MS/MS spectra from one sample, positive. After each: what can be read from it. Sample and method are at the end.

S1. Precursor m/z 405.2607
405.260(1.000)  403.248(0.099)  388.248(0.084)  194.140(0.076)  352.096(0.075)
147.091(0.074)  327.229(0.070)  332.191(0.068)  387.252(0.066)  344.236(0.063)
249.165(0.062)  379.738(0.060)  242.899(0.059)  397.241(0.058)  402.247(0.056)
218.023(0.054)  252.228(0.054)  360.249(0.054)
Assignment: Ion formula probably C22H38NaO5+. RT = 422 s

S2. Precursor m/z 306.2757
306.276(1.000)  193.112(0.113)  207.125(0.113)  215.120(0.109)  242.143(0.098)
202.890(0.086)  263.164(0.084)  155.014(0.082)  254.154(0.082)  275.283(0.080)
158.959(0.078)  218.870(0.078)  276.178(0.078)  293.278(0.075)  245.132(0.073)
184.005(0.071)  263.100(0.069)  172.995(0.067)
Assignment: Ion formula probably C18H37NNaO+. Another ion of the same compound would help confirm this. RT = 543 s

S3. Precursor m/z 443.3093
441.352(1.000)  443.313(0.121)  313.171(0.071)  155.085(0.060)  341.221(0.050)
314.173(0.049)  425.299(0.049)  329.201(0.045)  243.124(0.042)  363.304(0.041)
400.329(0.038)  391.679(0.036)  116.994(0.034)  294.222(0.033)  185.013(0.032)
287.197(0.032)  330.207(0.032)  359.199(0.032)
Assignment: Ion formula probably C26H44NaO4+. Another ion of the same compound would help confirm this. Much of the strong signal is not assigned to this ion. RT = 548 s

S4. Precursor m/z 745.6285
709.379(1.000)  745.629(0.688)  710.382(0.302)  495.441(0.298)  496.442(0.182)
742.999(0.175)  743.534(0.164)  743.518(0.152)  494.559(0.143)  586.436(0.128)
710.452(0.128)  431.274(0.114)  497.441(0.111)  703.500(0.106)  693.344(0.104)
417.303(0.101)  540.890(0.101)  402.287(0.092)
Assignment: Ion formula probably C47H85O6+. This scan alone may not settle the call. Much of the strong signal is not assigned to this ion. RT = 715 s

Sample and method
Organism or sample type: Cyanobacteria
Mass spectrometer: maXis
Preparation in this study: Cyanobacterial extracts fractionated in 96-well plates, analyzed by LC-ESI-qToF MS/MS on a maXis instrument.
Method: LC-ESI-qToF MS/MS, maXis
Study: Cyanobacteria
MassIVE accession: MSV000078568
